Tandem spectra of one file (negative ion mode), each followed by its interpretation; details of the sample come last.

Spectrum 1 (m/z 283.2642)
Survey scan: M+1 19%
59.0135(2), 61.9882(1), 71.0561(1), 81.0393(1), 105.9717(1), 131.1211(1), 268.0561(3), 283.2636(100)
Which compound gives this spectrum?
Ion formula probably C18H35O2-. Retention time: 896 s. Energy setting: 35.

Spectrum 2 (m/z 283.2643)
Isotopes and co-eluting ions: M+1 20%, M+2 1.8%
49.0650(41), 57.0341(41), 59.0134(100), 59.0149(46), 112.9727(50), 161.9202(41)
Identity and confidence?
C18H35O2-; most likely C18H36O2 as [M-H]-. No structure assigned. Retention time: 897 s. Energy setting: 35.

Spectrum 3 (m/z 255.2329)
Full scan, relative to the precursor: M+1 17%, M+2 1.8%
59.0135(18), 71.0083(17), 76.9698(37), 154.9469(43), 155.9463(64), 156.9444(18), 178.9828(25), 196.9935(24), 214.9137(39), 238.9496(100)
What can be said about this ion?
Composition C16H31O2-; not identified further. This scan alone may not settle the call. Much of the strong signal is not assigned to this ion. Retention time: 897 s. Energy setting: 35.

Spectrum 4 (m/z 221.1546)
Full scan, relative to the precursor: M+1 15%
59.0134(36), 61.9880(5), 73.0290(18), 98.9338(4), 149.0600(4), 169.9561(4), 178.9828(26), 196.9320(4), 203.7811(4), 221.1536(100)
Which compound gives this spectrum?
Composition C14H21O2-; not identified further. This scan alone may not settle the call. Retention time: 897 s. Energy setting: 35.
Annotated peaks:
- 221.1536: C14H21O2- (precursor)
- 149.0600: C9H9O2- (C5H12 lost)
- 73.0290: C3H5O2- (C11H16 lost)
- 59.0134: C2H3O2- (C12H18 lost)

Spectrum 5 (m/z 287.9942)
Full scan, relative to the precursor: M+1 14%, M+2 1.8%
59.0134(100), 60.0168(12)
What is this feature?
Small ions: 59.0134 C2H3O2-. Formula candidates: C8H8N3O5P2-, score 0.24. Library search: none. Retention time: 898 s. Energy setting: 35.

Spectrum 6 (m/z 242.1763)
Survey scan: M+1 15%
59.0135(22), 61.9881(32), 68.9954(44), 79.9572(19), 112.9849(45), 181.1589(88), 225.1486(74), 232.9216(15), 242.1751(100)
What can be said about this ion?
Ion formula probably C13H24NO3-. Retention time: 898 s. Energy setting: 35.
Annotated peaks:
- 242.1751: C13H24NO3- (precursor)
- 225.1486: C13H21O3- (NH3 lost)
- 181.1589: C12H21O- (CH3NO2 lost)
- 59.0135: C2H3O2- (C11H21NO lost)

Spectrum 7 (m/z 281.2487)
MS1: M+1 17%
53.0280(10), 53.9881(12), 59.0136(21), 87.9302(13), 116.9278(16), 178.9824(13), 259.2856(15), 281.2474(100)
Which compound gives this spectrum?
Ion formula probably C18H33O2-. Retention time: 898 s. Energy setting: 35.

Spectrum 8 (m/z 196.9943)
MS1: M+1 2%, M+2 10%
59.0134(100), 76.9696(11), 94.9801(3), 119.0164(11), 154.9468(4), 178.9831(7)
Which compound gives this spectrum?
Formula candidates: C5H9O4S2-, score 0.73. Top candidate: [M-H]- of C5H10O4S2. Assuming C5H9O4S2-: assigned ions: 178.9831 C5H7O3S2-, 119.0164 C4H7O2S-, 76.9696 CHO2S-, 59.0134 C2H3O2-. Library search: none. Retention time: 898 s. Energy setting: 35.

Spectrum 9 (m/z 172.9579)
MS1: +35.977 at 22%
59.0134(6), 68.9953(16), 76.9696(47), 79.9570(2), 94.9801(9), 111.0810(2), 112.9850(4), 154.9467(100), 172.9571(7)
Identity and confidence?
Likely inorganic or metal-containing ion. Retention time: 899 s. Energy setting: 35.

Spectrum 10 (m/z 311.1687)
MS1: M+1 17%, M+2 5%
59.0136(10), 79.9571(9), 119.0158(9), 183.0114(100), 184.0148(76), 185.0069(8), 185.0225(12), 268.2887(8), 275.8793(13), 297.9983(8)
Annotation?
C17H27O3S-; most likely C17H28O3S as [M-H]-. No structure assigned. Much of the strong signal is not assigned to this ion. Retention time: 899 s. Energy setting: 35.

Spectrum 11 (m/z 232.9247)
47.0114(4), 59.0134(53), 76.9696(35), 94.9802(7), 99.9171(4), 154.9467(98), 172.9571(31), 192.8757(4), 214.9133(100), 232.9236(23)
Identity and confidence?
Likely inorganic or metal-containing ion. Retention time: 899 s. Energy setting: 35.

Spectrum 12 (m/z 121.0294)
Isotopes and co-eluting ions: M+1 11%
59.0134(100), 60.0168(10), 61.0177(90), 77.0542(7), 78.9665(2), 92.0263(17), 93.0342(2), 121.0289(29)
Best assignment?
C7H5O2-; most likely C7H6O2 as [M-H]-. No structure assigned. Retention time: 899 s. Energy setting: 35.

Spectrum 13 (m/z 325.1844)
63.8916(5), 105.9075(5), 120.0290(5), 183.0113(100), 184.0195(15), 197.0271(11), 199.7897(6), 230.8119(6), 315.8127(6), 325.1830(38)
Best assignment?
[M-H]- of C18H30O3S; a weak lead is 4-dodecan-6-ylbenzenesulfonic acid, CCCCCCC(CCCCC)c1ccc(S(=O)(=O)O)cc1 or something close to it. Class: Benzene and substituted derivatives. Retention time: 900 s. Energy setting: 35.
Chance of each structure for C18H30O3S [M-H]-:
- 4-dodecan-3-ylbenzenesulfonic acid, CCCCCCCCCC(CC)c1ccc(S(=O)(=O)O)cc1: 30%
- 4-dodecan-2-ylbenzenesulfonic acid, CCCCCCCCCCC(C)c1ccc(S(=O)(=O)O)cc1: 9%
- 4-dodecan-6-ylbenzenesulfonic acid, CCCCCCC(CCCCC)c1ccc(S(=O)(=O)O)cc1: 3%
- 4-(4,6,8-trimethylnonan-3-yl)benzenesulfonic acid, CCC(c1ccc(S(=O)(=O)O)cc1)C(C)CC(C)CC(C)C: 3%
- not listed: 55%
Annotated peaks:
- 325.1830: C18H29O3S- (precursor)
- 197.0271: C9H9O3S- (C9H20 lost)
- 184.0195: C8H8O3S-•
- 183.0113: C8H7O3S- (C10H22 lost)

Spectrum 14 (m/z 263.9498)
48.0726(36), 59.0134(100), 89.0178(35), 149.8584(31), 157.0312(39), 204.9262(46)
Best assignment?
Likely inorganic or metal-containing ion. This scan alone may not settle the call. Retention time: 900 s. Energy setting: 35.

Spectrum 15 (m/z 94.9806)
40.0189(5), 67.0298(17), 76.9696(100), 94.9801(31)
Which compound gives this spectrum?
Likely inorganic or metal-containing ion. This scan alone may not settle the call. Retention time: 900 s. Energy setting: 35.

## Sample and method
Source: Homo sapiens
Instrument: Thermo Orbitrap Fusion Lumos Tribrid
Sample: time: day 28 after CAR T infusion; material: bone marrow serum; clinical group: leukemia, short-term responder to CD19 CAR T therapy; treatment: CD19 CAR T cell therapy; method: HILIC negative; outcome: Short term responders
Project: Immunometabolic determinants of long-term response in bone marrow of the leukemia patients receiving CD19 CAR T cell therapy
